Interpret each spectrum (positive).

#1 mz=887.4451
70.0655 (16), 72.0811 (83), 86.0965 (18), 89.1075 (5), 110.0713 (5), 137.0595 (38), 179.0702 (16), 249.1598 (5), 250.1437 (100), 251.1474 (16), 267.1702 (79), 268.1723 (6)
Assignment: Small ions: 86.0965 C5H12N+, 72.0811 C4H10N+, 70.0655 C4H8N+. Often a marker: 86.0965 (leucine or isoleucine immonium), 70.0655 (proline immonium); isomers are possible. RT 3.5 min.

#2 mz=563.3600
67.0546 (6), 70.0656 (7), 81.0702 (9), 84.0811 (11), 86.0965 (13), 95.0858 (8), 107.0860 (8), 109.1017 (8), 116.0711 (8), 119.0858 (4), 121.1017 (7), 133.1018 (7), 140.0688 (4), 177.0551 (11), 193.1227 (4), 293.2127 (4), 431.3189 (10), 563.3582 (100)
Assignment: Mass differences fit C5H8O4 to 431.3189. Small ions: 119.0858 C9H11+, 116.0711 C5H10NO2+, 109.1017 C8H13+, 107.0860 C8H11+, 95.0858 C7H11+, 86.0965 C5H12N+, 84.0811 C5H10N+, 81.0702 C6H9+, 70.0656 C4H8N+, 67.0546 C5H7+. Often a marker: 86.0965 (leucine or isoleucine immonium), 84.0811 (lysine or pipecolate immonium), 70.0656 (proline immonium); isomers are possible. RT 3.5 min.

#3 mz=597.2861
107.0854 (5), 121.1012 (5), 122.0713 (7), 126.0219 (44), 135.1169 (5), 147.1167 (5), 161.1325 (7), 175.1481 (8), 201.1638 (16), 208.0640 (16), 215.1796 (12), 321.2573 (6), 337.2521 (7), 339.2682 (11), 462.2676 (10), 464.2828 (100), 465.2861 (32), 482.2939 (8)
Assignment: Likely Taurochenodeoxycholic acid 3-sulfate, CC(CCC(=O)NCCS(=O)(=O)O)C1CCC2C3C(O)CC4CC(OS(=O)(=O)O)CCC4(C)C3CCC12C or a close isomer (C26H45NO9S2, [M+NH4]+). Class: Steroids and steroid derivatives. Confidence 0.90. RT 3.5 min.
Peaks: 482.2939 C23H48NO5S2+ (loss of C3HNO4); 464.2828 C22H42NO9+ (loss of C4H7NS2); 339.2682 C24H35O+; 215.1796 C16H23+; 208.0640 C7H14NO4S+; 201.1638 C15H21+; 175.1481 C13H19+; 161.1325 C12H17+; 147.1167 C11H15+; 135.1169 C10H15+; 126.0219 C2H8NO3S+; 107.0854 C8H11+
Ranked candidates for C26H45NO9S2 [M+NH4]+: Taurochenodeoxycholic acid 3-sulfate, CC(CCC(=O)NCCS(=O)(=O)O)C1CCC2C3C(O)CC4CC(OS(=O)(=O)O)CCC4(C)C3CCC12C, p=38%; Taurochenodeoxycholic acid 7-sulfate, CC(CCC(=O)NCCS(=O)(=O)O)C1CCC2C3C(OS(=O)(=O)O)CC4CC(O)CCC4(C)C3CCC12C, p=12%; taurodeoxycholic acid 3-sulfate, CC(CCC(=O)NCCS(=O)(=O)O)C1CCC2C3CCC4CC(OS(=O)(=O)O)CCC4(C)C3CC(O)C12C, p=9%; none of these, p=41%

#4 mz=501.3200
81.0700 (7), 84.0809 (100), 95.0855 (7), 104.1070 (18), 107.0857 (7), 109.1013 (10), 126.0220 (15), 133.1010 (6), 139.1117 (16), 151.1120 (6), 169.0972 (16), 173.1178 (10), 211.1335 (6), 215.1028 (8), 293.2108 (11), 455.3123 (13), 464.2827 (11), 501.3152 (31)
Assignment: Small ions: 109.1013 C8H13+, 107.0857 C8H11+, 104.1070 C5H14NO+, 95.0855 C7H11+, 84.0809 C5H10N+, 81.0700 C6H9+. Often a marker: 104.1070 (choline), 84.0809 (lysine or pipecolate immonium); isomers are possible. Tentative formulas, best first: C25H45N2O8+ 0.12. RT 3.5 min.

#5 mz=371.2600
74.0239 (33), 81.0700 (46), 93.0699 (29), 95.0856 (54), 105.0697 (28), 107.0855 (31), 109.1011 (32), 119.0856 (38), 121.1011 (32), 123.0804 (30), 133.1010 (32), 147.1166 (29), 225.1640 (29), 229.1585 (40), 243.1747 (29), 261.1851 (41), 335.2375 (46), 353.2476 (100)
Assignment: Mass differences fit 2 H2O to 335.2375. Small ions: 147.1166 C11H15+, 119.0856 C9H11+, 109.1011 C8H13+, 107.0855 C8H11+, 105.0697 C8H9+, 95.0856 C7H11+, 93.0699 C7H9+, 81.0700 C6H9+, 74.0239 C2H4NO2+. RT 3.5 min.

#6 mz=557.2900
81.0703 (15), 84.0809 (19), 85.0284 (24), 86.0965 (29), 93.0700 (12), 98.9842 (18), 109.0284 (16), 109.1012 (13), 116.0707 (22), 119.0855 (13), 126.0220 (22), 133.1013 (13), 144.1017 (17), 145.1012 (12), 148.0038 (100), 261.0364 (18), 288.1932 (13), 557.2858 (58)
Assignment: Small ions: 145.1012 C11H13+, 119.0855 C9H11+, 116.0707 C5H10NO2+, 109.1012 C8H13+, 93.0700 C7H9+, 86.0965 C5H12N+, 85.0284 C4H5O2+, 84.0809 C5H10N+, 81.0703 C6H9+. Often a marker: 86.0965 (leucine or isoleucine immonium), 84.0809 (lysine or pipecolate immonium); isomers are possible. RT 3.5 min.

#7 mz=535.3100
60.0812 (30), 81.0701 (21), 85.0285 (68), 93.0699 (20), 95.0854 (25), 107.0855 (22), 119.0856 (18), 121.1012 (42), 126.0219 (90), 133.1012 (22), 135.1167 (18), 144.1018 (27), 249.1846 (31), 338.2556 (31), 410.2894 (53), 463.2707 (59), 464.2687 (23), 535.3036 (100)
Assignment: Small ions: 135.1167 C10H15+, 119.0856 C9H11+, 107.0855 C8H11+, 95.0854 C7H11+, 93.0699 C7H9+, 85.0285 C4H5O2+, 81.0701 C6H9+, 60.0812 C3H10N+. Often a marker: 85.0285 (the acylcarnitine marker); isomers are possible. RT 3.5 min.

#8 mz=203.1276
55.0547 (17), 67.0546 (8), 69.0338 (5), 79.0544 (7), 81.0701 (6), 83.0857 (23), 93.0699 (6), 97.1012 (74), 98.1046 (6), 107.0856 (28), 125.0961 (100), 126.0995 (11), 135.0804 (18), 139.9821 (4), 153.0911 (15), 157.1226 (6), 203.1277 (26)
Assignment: [M+H]+ of C10H18O4; best candidate, uncertain: COC(=O)CCCCCCCC(=O)O. Confidence 0.66. RT 3.5 min.
Peaks: 203.1277 precursor; 157.1226 C9H17O2+ (loss of CH2O2); 153.0911 C9H13O2+ (loss of CH6O2); 135.0804 C9H11O+ (loss of CH8O3); 125.0961 C8H13O+ (loss of C2H6O3); 107.0856 C8H11+ (loss of C2H8O4); 97.1012 C7H13+ (loss of C3H6O4); 93.0699 C7H9+ (loss of C3H10O4); 83.0857 C6H11+ (loss of C4H8O4); 81.0701 C6H9+ (loss of C4H10O4); 79.0544 C6H7+ (loss of C4H12O4); 69.0338 C4H5O+ (loss of C6H14O3); 67.0546 C5H7+ (loss of C5H12O4); 55.0547 C4H7+ (loss of C6H12O4)
Ranked candidates for C10H18O4 [M+H]+: COC(=O)CCCCCCCC(=O)O, p=66%; Sebacic acid, O=C(O)CCCCCCCCC(=O)O, p=9%; none of these, p=25%

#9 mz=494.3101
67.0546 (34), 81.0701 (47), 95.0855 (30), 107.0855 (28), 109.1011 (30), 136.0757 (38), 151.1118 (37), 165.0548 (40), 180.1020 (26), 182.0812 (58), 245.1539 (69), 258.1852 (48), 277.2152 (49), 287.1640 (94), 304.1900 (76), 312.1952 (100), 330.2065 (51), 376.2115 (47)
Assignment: C27H44NO7+; most likely C27H43NO7 as [M+H]+. No structure assigned. A better scan would help confirm this. Confidence 0.82. RT 3.5 min.
Peaks: 376.2115 C21H30NO5+ (loss of C6H14O2); 330.2065 C20H28NO3+ (loss of C7H16O4); 312.1952 C17H28O5+•; 304.1900 C18H26NO3+ (loss of C9H18O4); 287.1640 C18H23O3+; 277.2152 C18H29O2+; 258.1852 C17H24NO+; 245.1539 C16H21O2+; 182.0812 C9H12NO3+; 180.1020 C10H14NO2+; 165.0548 C9H9O3+; 151.1118 C10H15O+; 136.0757 C8H10NO+; 109.1011 C8H13+; 107.0855 C8H11+; 95.0855 C7H11+; 81.0701 C6H9+; 67.0546 C5H7+

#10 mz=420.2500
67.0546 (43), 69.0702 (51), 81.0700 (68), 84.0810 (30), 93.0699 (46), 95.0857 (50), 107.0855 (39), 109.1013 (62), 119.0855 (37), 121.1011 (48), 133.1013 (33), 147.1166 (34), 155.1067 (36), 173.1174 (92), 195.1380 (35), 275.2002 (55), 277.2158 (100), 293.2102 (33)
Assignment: Small ions: 147.1166 C11H15+, 119.0855 C9H11+, 109.1013 C8H13+, 107.0855 C8H11+, 95.0857 C7H11+, 93.0699 C7H9+, 84.0810 C5H10N+, 81.0700 C6H9+, 69.0702 C5H9+, 67.0546 C5H7+. Often a marker: 84.0810 (lysine or pipecolate immonium); isomers are possible. Tentative formulas, best first: C20H39NO6P+ 0.22; C22H34N3O5+ 0.09. RT 3.5 min.

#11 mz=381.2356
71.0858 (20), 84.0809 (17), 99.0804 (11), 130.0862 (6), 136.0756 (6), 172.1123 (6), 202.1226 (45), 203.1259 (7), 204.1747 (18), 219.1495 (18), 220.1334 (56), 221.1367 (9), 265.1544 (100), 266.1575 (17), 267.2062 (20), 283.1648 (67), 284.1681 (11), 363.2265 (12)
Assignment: Mass differences fit H2O to 363.2265. Small ions: 172.1123 C12H14N+, 84.0809 C5H10N+, 71.0858 C5H11+. Often a marker: 84.0809 (lysine or pipecolate immonium); isomers are possible. Tentative formulas, best first: C20H33N2O5+ 0.40. RT 3.6 min.

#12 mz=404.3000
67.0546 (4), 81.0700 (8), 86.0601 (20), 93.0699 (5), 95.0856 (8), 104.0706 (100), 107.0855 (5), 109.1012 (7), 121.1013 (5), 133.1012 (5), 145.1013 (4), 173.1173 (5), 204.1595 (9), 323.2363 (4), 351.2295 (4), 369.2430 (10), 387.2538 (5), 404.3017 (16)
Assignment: Ion formula probably C21H42NO6+. A better scan would help confirm this. Confidence 0.72. RT 3.6 min.
Peaks: 404.3017 precursor; 204.1595 C10H22NO3+; 173.1173 C9H17O3+; 145.1013 C11H13+; 109.1012 C8H13+; 107.0855 C8H11+; 95.0856 C7H11+; 93.0699 C7H9+; 81.0700 C6H9+; 67.0546 C5H7+

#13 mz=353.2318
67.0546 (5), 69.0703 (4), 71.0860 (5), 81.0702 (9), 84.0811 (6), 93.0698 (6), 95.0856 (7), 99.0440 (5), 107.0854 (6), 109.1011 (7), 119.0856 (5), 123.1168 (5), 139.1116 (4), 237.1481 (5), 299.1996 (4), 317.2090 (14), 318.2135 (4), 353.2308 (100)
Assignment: Mass differences fit 3 H2O to 299.1996. Small ions: 123.1168 C9H15+, 119.0856 C9H11+, 109.1011 C8H13+, 107.0854 C8H11+, 95.0856 C7H11+, 93.0698 C7H9+, 84.0811 C5H10N+, 81.0702 C6H9+, 71.0860 C5H11+, 69.0703 C5H9+, 67.0546 C5H7+. Often a marker: 84.0811 (lysine or pipecolate immonium); isomers are possible. RT 3.6 min.

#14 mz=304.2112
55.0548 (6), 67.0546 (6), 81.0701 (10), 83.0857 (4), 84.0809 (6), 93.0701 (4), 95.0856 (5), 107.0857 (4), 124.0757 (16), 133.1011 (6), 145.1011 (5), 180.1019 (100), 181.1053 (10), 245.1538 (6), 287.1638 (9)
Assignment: Ion formula probably C15H30NO5+. This spectrum alone may not be enough to confirm it. Some main peaks are unassigned, so the spectrum may be mixed. RT 3.6 min.

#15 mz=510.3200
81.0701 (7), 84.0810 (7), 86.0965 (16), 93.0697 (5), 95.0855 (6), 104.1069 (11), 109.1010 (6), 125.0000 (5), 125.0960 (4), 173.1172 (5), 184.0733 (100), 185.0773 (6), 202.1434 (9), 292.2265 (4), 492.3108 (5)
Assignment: Tentatively the lipid LPC 16:1;O (C24H48NO8P, [M+H]+). A better scan would help confirm this. Confidence 0.85. RT 3.6 min.
Peaks: 492.3108 C24H47NO7P+ (loss of H2O); 202.1434 C10H20NO3+; 184.0733 C5H15NO4P+; 173.1172 C9H17O3+; 125.0960 C8H13O+; 125.0000 C2H6O4P+; 109.1010 C8H13+; 104.1069 C5H14NO+; 95.0855 C7H11+; 93.0697 C7H9+; 86.0965 C5H12N+; 84.0810 C5H10N+; 81.0701 C6H9+

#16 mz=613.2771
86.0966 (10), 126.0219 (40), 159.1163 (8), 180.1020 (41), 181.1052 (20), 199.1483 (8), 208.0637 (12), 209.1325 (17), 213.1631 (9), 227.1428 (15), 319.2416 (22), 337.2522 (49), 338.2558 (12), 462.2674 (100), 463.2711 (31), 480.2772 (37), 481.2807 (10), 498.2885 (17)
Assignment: Tentatively 3-Sulfocholyltaurine, CC(CCC(=O)NCCS(=O)(=O)O)C1CCC2C3C(O)CC4CC(OS(=O)(=O)O)CCC4(C)C3CC(O)C12C or a related isomer (C26H45NO10S2, [M+NH4]+). Class: Steroids and steroid derivatives. Confidence 0.52. RT 3.6 min.
Peaks: 498.2885 C23H48NO6S2+ (loss of C3HNO4); 480.2772 C22H42NO10+ (loss of C4H7NS2); 227.1428 C16H19O+; 213.1631 C16H21+; 208.0637 C7H14NO4S+; 199.1483 C15H19+; 180.1020 C10H14NO2+; 159.1163 C12H15+; 126.0219 C2H8NO3S+; 86.0966 C5H12N+
Ranked candidates for C26H45NO10S2 [M+NH4]+: 3-Sulfocholyltaurine, CC(CCC(=O)NCCS(=O)(=O)O)C1CCC2C3C(O)CC4CC(OS(=O)(=O)O)CCC4(C)C3CC(O)C12C, p=28%; CC(CCC(=O)NCCS(=O)(=O)O)C1CCC2C3C(OS(=O)(=O)O)CC4CC(O)CCC4(C)C3CC(O)C12C, p=14%; CC(CCC(=O)NCCS(=O)(=O)O)C1CCC2C3C(O)CC4CC(O)CCC4(C)C3CC(OS(=O)(=O)O)C12C (in silico), p=3%; none of these, p=55%

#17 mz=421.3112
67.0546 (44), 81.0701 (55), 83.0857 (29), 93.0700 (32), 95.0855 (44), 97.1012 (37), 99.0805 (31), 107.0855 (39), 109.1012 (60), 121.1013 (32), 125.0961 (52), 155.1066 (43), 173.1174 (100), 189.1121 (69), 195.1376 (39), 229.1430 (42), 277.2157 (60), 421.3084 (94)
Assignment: Small ions: 109.1012 C8H13+, 107.0855 C8H11+, 97.1012 C7H13+, 95.0855 C7H11+, 93.0700 C7H9+, 83.0857 C6H11+, 81.0701 C6H9+, 67.0546 C5H7+. RT 3.6 min.

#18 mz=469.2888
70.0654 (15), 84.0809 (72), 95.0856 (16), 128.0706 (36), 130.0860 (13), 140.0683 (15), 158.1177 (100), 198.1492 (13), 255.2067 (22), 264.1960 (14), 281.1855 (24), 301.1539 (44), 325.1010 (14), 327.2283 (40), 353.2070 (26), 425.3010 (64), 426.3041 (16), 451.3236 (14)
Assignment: Mass differences fit CO2 to 425.3010. Small ions: 95.0856 C7H11+, 84.0809 C5H10N+, 70.0654 C4H8N+. Often a marker: 84.0809 (lysine or pipecolate immonium), 70.0654 (proline immonium); isomers are possible. RT 3.6 min.

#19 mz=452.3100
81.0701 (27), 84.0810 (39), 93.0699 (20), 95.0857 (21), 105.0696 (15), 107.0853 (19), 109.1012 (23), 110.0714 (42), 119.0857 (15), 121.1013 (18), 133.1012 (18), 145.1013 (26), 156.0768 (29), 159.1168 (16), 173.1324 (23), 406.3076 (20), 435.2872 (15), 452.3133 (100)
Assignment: C24H42N3O5+; most likely C24H41N3O5 as [M+H]+. No structure assigned. A better scan would help confirm this. Confidence 0.83. RT 3.6 min.
Peaks: 452.3133 precursor; 435.2872 C24H39N2O5+ (loss of NH3); 406.3076 C23H40N3O3+ (loss of CH2O2); 173.1324 C13H17+; 159.1168 C12H15+; 156.0768 C6H10N3O2+; 145.1013 C11H13+; 119.0857 C9H11+; 110.0714 C5H8N3+; 109.1012 C8H13+; 107.0853 C8H11+; 105.0696 C8H9+; 95.0857 C7H11+; 93.0699 C7H9+; 84.0810 C5H10N+; 81.0701 C6H9+
Ranked candidates for C24H41N3O5 [M+H]+: O=C(O)CCCCCCCCCCCCCCCCC(=O)NC(Cc1cnc[nH]1)C(=O)O (in silico), p=17%; none of these, p=83%

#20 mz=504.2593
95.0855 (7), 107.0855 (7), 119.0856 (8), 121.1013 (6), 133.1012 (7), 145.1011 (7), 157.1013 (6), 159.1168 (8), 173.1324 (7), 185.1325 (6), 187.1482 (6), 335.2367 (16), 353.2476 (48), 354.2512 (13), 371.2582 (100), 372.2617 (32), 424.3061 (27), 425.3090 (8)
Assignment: Ion formula probably C24H42NO8S+. RT 3.6 min.

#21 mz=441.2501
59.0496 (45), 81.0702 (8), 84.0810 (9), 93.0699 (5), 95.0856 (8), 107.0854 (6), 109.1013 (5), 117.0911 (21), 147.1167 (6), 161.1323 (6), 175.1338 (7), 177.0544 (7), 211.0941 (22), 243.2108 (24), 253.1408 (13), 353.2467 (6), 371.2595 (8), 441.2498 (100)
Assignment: Small ions: 161.1323 C12H17+, 147.1167 C11H15+, 109.1013 C8H13+, 107.0854 C8H11+, 95.0856 C7H11+, 93.0699 C7H9+, 84.0810 C5H10N+, 81.0702 C6H9+, 59.0496 C3H7O+. Often a marker: 84.0810 (lysine or pipecolate immonium); isomers are possible. Tentative formulas, best first: C24H33N4O4+ 0.13. RT 3.6 min.

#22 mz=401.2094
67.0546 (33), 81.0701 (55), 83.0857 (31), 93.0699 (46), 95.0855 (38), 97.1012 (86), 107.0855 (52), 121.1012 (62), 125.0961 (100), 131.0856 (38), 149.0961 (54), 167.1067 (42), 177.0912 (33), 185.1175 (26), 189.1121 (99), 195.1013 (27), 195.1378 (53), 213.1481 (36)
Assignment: Small ions: 131.0856 C10H11+, 107.0855 C8H11+, 97.1012 C7H13+, 95.0855 C7H11+, 93.0699 C7H9+, 83.0857 C6H11+, 81.0701 C6H9+, 67.0546 C5H7+. Tentative formulas, best first: C19H33N2O5S+ 0.16; C20H34O6P+ 0.16. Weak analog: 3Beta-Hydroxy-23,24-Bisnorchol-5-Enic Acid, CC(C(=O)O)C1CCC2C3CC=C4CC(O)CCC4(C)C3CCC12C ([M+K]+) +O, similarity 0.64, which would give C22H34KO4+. RT 3.6 min.

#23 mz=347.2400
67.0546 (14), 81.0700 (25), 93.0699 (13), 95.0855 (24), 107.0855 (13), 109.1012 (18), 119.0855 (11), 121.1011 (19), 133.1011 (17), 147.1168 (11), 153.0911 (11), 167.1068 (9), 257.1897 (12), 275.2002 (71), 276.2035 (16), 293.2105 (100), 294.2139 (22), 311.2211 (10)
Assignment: C18H35O6+; most likely C18H34O6 as [M+H]+. No structure assigned. Class: Fatty Acyls. Confidence 1.00. RT 3.6 min.
Peaks: 311.2211 C18H31O4+ (loss of 2 H2O); 293.2105 C18H29O3+ (loss of 3 H2O); 275.2002 C18H27O2+ (loss of H8O4); 257.1897 C18H25O+ (loss of H10O5); 167.1068 C10H15O2+ (loss of C8H20O4); 153.0911 C9H13O2+ (loss of C9H22O4); 147.1168 C11H15+; 119.0855 C9H11+; 109.1012 C8H13+; 107.0855 C8H11+; 95.0855 C7H11+; 93.0699 C7H9+; 81.0700 C6H9+; 67.0546 C5H7+
Ranked candidates for C18H34O6 [M+H]+: Phloionic acid, O=C(O)CCCCCCCC(O)C(O)CCCCCCCC(=O)O, p=30%; none of these, p=70%

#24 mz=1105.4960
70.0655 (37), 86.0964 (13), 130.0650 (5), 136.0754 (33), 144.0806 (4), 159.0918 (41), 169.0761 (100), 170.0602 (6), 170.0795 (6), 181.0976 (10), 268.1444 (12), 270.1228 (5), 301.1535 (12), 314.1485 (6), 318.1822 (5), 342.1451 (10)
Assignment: Small ions: 86.0964 C5H12N+, 70.0655 C4H8N+. Often a marker: 70.0655 (proline immonium); isomers are possible. RT 3.6 min.

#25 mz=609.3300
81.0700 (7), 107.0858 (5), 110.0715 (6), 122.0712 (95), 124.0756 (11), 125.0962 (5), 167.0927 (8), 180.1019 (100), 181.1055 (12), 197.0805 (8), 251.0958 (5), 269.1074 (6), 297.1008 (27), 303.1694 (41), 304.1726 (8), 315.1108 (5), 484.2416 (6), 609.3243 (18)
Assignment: C33H45N4O7+; most likely C33H44N4O7 as [M+H]+. No structure assigned. Class: Tetrapyrroles and derivatives. A better scan would help confirm this. Confidence 0.79. RT 3.6 min.
Peaks: 609.3243 precursor; 484.2416 C26H34N3O6+ (loss of C7H11NO); 303.1694 C17H23N2O3+; 297.1008 C20H13N2O+; 197.0805 C10H13O4+; 180.1019 C10H14NO2+; 125.0962 C8H13O+; 122.0712 C6H8N3+; 110.0715 C5H8N3+; 107.0858 C8H11+; 81.0700 C6H9+
Ranked candidates for C33H44N4O7 [M+H]+: CCC1=C(C)C(Cc2[nH]c(Cc3[nH]c(CC4NC(=O)C(C)=C4CCO)c(C)c3CCC(=O)O)c(CCC(=O)O)c2C)NC1=O, p=22%; CC=C1C(=O)NC(Cc2[nH]c(Cc3[nH]c(=CC4NC(=O)C(C)C4CC)c(=CO)c3CCC(=O)O)c(CCC(=O)O)c2C)C1C, p=3%; CCC1C(=O)NC(Cc2[nH]c(Cc3[nH]c(C=C4NC(=O)C(C)C4CC)c(C)c3CCC(=O)O)c(CCC(=O)O)c2C)C1=CO, p=3%; none of these, p=72%

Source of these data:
Source: Mus musculus
Instrument: Q Exactive
Preparation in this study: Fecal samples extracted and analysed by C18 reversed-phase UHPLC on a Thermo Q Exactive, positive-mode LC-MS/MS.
Sample metadata: material: feces; treatment: sleep disruption; medium: regular chow diet; time: before sleep disruption; strain: C57BL/6N; method: C18 RP UHPLC, Q Exactive, positive mode; latitude and longitude as deposited: 42.06 N, 87.67 W
Project: ONR MouseStudy
Repository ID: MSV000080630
